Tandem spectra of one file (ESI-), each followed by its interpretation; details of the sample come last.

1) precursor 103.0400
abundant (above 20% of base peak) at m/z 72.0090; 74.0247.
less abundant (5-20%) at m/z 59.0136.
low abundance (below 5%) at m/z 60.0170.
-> The ion is C4H7O3-. Some main peaks are unassigned, so the spectrum may be mixed. Elutes at 455 s. CE 40.

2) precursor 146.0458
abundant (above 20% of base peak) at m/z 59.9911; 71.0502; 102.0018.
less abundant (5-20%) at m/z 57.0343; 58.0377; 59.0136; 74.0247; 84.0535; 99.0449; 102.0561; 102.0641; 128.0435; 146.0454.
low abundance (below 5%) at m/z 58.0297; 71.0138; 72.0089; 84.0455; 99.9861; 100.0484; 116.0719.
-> Tentative composition C5H8NO4-. May be an in-source fragment. Some main peaks are unassigned, so the spectrum may be mixed. The spectrum may be mixed. Elutes at 455 s. CE 40.

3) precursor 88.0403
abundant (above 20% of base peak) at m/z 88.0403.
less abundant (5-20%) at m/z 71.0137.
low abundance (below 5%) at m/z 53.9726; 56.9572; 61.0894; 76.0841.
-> Likely formula C3H7NO2 ([M-H]-, ion C3H6NO2-). Estimated probability 0.79. Elutes at 460 s. CE 40.
Peaks: 71.0137 C3H3O2- (loss of NH3) | 88.0403 precursor
Ranked candidates for C3H7NO2 [M-H]-: Alanine, CC(N)C(=O)O 0.30 | Lactamide, CC(O)C(N)=O 0.04 | other 0.66

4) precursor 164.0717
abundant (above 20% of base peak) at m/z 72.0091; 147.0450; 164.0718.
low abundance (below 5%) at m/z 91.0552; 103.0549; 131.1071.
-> [M-H]- of C9H11NO2; best candidate, uncertain: Phenylalanine, NC(Cc1ccccc1)C(=O)O. Likely class: Carboxylic acids and derivatives. Estimated probability 0.66. Elutes at 462 s. CE 40.
Peaks: 72.0091 C2H2NO2- (loss of C7H8) | 103.0549 C8H7- (loss of CH3NO2) | 147.0450 C9H7O2- (loss of NH3) | 164.0718 precursor
Ranked candidates for C9H11NO2 [M-H]-: Phenylalanine, NC(Cc1ccccc1)C(=O)O 0.66 | other 0.34

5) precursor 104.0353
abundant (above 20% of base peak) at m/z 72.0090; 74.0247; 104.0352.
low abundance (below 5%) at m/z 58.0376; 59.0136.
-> [M-H]- of C3H7NO3; a weak lead is SERINE, NC(CO)C(=O)O or something close to it. Likely class: Carboxylic acids and derivatives. Estimated probability 0.62. Elutes at 466 s. CE 40.
Peaks: 72.0090 C2H2NO2- (loss of CH4O) | 74.0247 C2H4NO2- (loss of CH2O)
Ranked candidates for C3H7NO3 [M-H]-: SERINE, NC(CO)C(=O)O 0.44 | other 0.56

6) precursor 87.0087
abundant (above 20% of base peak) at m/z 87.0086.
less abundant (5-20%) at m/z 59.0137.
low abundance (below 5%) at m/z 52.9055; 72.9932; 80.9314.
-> Likely formula C3H4O3 ([M-H]-, ion C3H3O3-). Estimated probability 0.85. Elutes at 466 s. CE 40.
Peaks: 59.0137 C2H3O2- (loss of CO) | 72.9932 C2HO3- (loss of CH2) | 87.0086 precursor
Ranked candidates for C3H4O3 [M-H]-: Pyruvic acid, CC(=O)C(=O)O 0.21 | 3-Oxopropanoic acid, O=CCC(=O)O 0.08 | 3-hydroxy-3-methyloxiran-2-one, CC1(O)OC1=O 0.04 | hydroxypyruvaldehyde, O=CC(=O)CO 0.04 | other 0.63

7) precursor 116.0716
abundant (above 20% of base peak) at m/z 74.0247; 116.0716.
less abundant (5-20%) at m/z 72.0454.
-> The ion is C5H10NO2-. Likely class: Carboxylic acids and derivatives. A better scan would help confirm this. Estimated probability 0.98. The spectrum may be mixed. Elutes at 472 s. CE 40.
Peaks: 72.0454 C3H6NO- (loss of C2H4O) | 74.0247 C2H4NO2- (loss of C3H6) | 116.0716 precursor

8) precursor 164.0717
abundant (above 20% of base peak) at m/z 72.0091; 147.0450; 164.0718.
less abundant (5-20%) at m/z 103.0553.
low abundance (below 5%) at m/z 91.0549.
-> [M-H]- of C9H11NO2; best candidate, uncertain: Phenylalanine, NC(Cc1ccccc1)C(=O)O. Likely class: Carboxylic acids and derivatives. Estimated probability 0.66. Elutes at 474 s. CE 40.
Peaks: 72.0091 C2H2NO2- (loss of C7H8) | 103.0553 C8H7- (loss of CH3NO2) | 147.0450 C9H7O2- (loss of NH3) | 164.0718 precursor
Ranked candidates for C9H11NO2 [M-H]-: Phenylalanine, NC(Cc1ccccc1)C(=O)O 0.66 | other 0.34

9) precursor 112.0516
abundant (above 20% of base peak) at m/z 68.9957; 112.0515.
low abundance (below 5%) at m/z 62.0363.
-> The ion is C4H6N3O-. A better scan would help confirm this. Elutes at 476 s. CE 40.

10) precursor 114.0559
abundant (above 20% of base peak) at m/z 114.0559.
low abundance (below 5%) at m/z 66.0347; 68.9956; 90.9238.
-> Tentative composition C5H8NO2-. Elutes at 476 s. CE 40.

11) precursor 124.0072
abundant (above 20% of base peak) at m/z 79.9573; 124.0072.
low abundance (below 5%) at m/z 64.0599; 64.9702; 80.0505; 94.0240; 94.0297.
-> [M-H]- of C2H7NO3S, probably Taurine, NCCS(=O)(=O)O. A better scan would help confirm this. Estimated probability 0.80. Elutes at 476 s. CE 40.
Ranked candidates for C2H7NO3S [M-H]-: Taurine, NCCS(=O)(=O)O 0.80 | dimethylsulfamic acid, CN(C)S(=O)(=O)O 0.04 | other 0.16

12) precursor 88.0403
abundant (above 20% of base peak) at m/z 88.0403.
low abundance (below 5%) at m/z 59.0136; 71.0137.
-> [M-H]- of C3H7NO2, probably Alanine, CC(N)C(=O)O. Likely class: Carboxylic acids and derivatives. Estimated probability 0.82. Elutes at 484 s. CE 40.
Peaks: 59.0136 C2H3O2- acetate or sugar cross-ring ion | 71.0137 C3H3O2- (loss of NH3) | 88.0403 precursor
Ranked candidates for C3H7NO2 [M-H]-: Alanine, CC(N)C(=O)O 0.82 | beta-Alanine, NCCC(=O)O 0.06 | other 0.12

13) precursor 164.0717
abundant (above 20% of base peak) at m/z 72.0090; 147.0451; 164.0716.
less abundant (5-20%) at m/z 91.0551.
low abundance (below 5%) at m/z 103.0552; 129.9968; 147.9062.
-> [M-H]- of C9H11NO2; best candidate, uncertain: Phenylalanine, NC(Cc1ccccc1)C(=O)O. Likely class: Carboxylic acids and derivatives. Estimated probability 0.66. Elutes at 485 s. CE 40.
Peaks: 72.0090 C2H2NO2- (loss of C7H8) | 91.0551 C7H7- (loss of C2H3NO2) | 103.0552 C8H7- (loss of CH3NO2) | 147.0451 C9H7O2- (loss of NH3) | 164.0716 precursor
Ranked candidates for C9H11NO2 [M-H]-: Phenylalanine, NC(Cc1ccccc1)C(=O)O 0.66 | other 0.34

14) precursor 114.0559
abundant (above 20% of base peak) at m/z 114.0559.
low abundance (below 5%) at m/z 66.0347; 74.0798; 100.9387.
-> Likely formula C5H9NO2 ([M-H]-, ion C5H8NO2-). Elutes at 487 s. CE 40.

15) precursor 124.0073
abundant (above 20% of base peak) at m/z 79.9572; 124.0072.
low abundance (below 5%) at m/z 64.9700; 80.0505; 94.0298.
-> [M-H]- of C2H7NO3S; probably Taurine, NCCS(=O)(=O)O or a near isomer. Estimated probability 0.80. Elutes at 489 s. CE 40.
Peaks: 64.9700 HO2S- (loss of C2H5NO) | 124.0072 precursor
Ranked candidates for C2H7NO3S [M-H]-: Taurine, NCCS(=O)(=O)O 0.43 | dimethylsulfamic acid, CN(C)S(=O)(=O)O 0.04 | other 0.53

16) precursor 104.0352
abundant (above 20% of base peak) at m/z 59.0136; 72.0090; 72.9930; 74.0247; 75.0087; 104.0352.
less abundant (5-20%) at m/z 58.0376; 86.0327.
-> [M-H]- of C3H7NO3; best candidate, uncertain: SERINE, NC(CO)C(=O)O. Estimated probability 0.62. Elutes at 490 s. CE 40.
Peaks: 59.0136 C2H3O2- (loss of CH3NO) | 72.0090 C2H2NO2- (loss of CH4O) | 72.9930 C2HO3- (loss of CH5N) | 74.0247 C2H4NO2- (loss of CH2O) | 75.0087 C2H3O3- (loss of CH3N) | 104.0352 precursor
Ranked candidates for C3H7NO3 [M-H]-: SERINE, NC(CO)C(=O)O 0.62 | 2,3-dihydroxypropanamide, NC(=O)C(O)CO 0.08 | other 0.30

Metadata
Study organism: Homo sapiens
Acquired on: Thermo Q Exactive Plus Orbitrap
Study design: Metabolomics of myeloid cells isolated from glioblastoma patients, comparing tumor-infiltrating cells with peripheral blood cells. The study examines the creatine pathway in tumor-associated myeloid cells.
Sample metadata: chromatography: HILIC; Water''s Xbridge amide (100 x 3mm, 3.5 um); material: Brain
Study: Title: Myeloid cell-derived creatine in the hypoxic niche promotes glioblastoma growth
